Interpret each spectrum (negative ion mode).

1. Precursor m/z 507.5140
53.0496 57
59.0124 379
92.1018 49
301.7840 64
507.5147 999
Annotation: Best ion formula, uncertain: C34H67O2-. A better scan would help confirm this. Retention time: 9.3 min. Energy setting: 40.

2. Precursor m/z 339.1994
90.0975 37
183.0113 411 <C8H7O3S->
222.1553 50
223.1817 55
288.7188 40
301.7933 47
319.2548 48
339.1990 999 <C19H31O3S- precursor>
Annotation: C19H31O3S-; most likely C19H32O3S as [M-H]-. No structure assigned. A better scan would help confirm this. Retention time: 9.3 min. Energy setting: 40.

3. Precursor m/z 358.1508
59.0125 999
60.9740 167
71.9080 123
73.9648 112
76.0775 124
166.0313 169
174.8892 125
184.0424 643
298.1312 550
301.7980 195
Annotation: Reads as metal adduct ion. Retention time: 9.5 min. Energy setting: 40.

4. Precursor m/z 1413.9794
134.9839 19
152.9947 664 <C3H6O5P->
157.1057 31
157.1216 16
253.2169 699 <C16H29O2->
267.2327 518 <C17H31O2->
279.2331 18
281.2482 750 <C18H33O2->
295.2629 48 <C19H35O2->
301.7955 15
389.2100 126 <C19H34O6P->
403.2253 91 <C20H36O6P->
407.2192 36 <C19H36O7P->
417.2410 101 <C21H38O6P->
421.2352 24
435.2527 25
657.4518 74
671.4662 314
685.4811 324
699.4991 80
727.4899 27
741.5089 20
807.4594 34
821.4732 32
1413.9781 999 <C78H143O17P2- precursor>
Annotation: A weak lead: CL 69:4, C78H144O17P2, [M-H]-. A better scan would help confirm this. Retention time: 9.3 min. Energy setting: 40.

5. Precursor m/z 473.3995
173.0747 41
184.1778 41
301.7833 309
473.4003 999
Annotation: Best ion formula, uncertain: C31H53O3-. A better scan would help confirm this. Retention time: 9.5 min. Energy setting: 40.

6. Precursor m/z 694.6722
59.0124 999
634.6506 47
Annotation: Best ion formula, uncertain: C44H88NO4-. A better scan would help confirm this. Retention time: 9.2 min. Energy setting: 40.

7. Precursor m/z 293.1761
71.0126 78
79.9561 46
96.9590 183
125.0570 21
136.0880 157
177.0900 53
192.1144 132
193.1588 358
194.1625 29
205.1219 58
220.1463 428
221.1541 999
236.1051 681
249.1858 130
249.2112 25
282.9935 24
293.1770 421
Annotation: Mass differences fit CO2 to 249.1858. Formula candidates: C17H25O4-, score 0.86. If C17H25O4-: fragments: 249.1858 C16H25O2-, 221.1541 C14H21O2-, 193.1588 C13H21O-. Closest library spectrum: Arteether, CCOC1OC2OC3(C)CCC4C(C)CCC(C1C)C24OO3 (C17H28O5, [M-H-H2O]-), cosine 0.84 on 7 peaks; too weak to name it. Retention time: 9.7 min. Energy setting: 40.

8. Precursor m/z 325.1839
79.9559 21
89.9995 19
129.8815 22
183.0110 360 <C8H7O3S->
184.0201 45 <C8H8O3S-•>
197.0279 26 <C9H9O3S->
301.7964 21
303.7183 22
325.1841 999 <C18H29O3S- precursor>
Annotation: [M-H]- of C18H30O3S; a weak lead is 4-dodecan-6-ylbenzenesulfonic acid, CCCCCCC(CCCCC)c1ccc(S(=O)(=O)O)cc1 or something close to it. Retention time: 9.2 min. Energy setting: 40.
Candidates for C18H30O3S [M-H]-, with the chance of each: 0.30 4-dodecan-3-ylbenzenesulfonic acid, CCCCCCCCCC(CC)c1ccc(S(=O)(=O)O)cc1; 0.09 4-dodecan-2-ylbenzenesulfonic acid, CCCCCCCCCCC(C)c1ccc(S(=O)(=O)O)cc1; 0.03 4-dodecan-6-ylbenzenesulfonic acid, CCCCCCC(CCCCC)c1ccc(S(=O)(=O)O)cc1; 0.03 4-(4,6,8-trimethylnonan-3-yl)benzenesulfonic acid, CCC(c1ccc(S(=O)(=O)O)cc1)C(C)CC(C)CC(C)C; 0.55 none of these

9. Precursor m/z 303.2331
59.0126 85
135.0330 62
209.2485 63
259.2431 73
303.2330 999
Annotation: C20H31O2-; most likely C20H32O2 as [M-H]-. No structure assigned. Retention time: 9.6 min. Energy setting: 40.

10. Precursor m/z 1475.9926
134.9838 16
152.9947 201 <C3H6O5P->
163.9960 32
164.0132 14
214.9516 28 <C3H5O7P2->
253.2175 27 <C16H29O2->
254.9438 59
279.2329 257 <C18H31O2->
281.2485 664 <C18H33O2->
307.2664 16
368.9838 15
369.0292 13
417.2410 25
855.4551 45
857.4741 40
1475.9924 999 <C83H145O17P2- precursor>
Annotation: Best ion formula, uncertain: C83H145O17P2-. Retention time: 9.6 min. Energy setting: 40.

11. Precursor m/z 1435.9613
134.9842 21 <C3H4O4P->
152.9945 212
214.9520 18 <C3H5O7P2->
253.2171 293 <C16H29O2->
254.9436 41 <C3H6NaO8P2->
267.2329 257 <C17H31O2->
279.9179 15
281.2482 399 <C18H33O2->
301.7919 21
310.9709 15
528.7892 15
684.7559 17
829.4455 49
843.4639 23
1378.1305 16
1435.9601 999 <C78H142NaO17P2- precursor>
Annotation: Best ion formula, uncertain: C78H142NaO17P2-. This ion alone may not settle the call. Retention time: 9.3 min. Energy setting: 40.

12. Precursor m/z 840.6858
61.9871 84
78.9579 178
393.3735 999 <C26H49O2->
752.4510 80
840.6799 174 <C49H95NO7P- precursor>
Annotation: A weak lead: PE O-44:2, C49H96NO7P, [M-H]-. Retention time: 9.4 min. Energy setting: 40.

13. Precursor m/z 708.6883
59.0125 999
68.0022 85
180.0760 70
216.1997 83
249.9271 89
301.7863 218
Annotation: Best ion formula, uncertain: C45H90NO4-. A better scan would help confirm this. Retention time: 9.5 min. Energy setting: 40.

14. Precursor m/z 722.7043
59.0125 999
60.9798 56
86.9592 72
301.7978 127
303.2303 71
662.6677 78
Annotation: Best ion formula, uncertain: C46H92NO4-. A better scan would help confirm this. Retention time: 9.8 min. Energy setting: 40.

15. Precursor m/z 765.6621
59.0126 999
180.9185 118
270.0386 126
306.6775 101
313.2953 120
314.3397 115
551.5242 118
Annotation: Best ion formula, uncertain: C47H89O7-. Retention time: 9.6 min. Energy setting: 40.

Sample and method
Source: Homo sapiens; Rickettsia parkeri
Mass spectrometer: Thermo Q Exactive HF hybrid Orbitrap
Material: A549 cells
Time: 4 days
Treatment: Rickettsia parkeri infection
Strain: A549
Project: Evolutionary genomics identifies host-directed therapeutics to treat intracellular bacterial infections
